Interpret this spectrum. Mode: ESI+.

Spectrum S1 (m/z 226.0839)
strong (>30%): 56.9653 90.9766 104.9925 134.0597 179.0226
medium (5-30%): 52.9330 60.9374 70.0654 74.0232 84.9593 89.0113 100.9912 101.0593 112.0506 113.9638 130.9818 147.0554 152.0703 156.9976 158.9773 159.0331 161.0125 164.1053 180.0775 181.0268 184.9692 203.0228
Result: Best ion formula, uncertain: C9H17KNO3+. This ion alone may not settle the call. Retention 25 s.
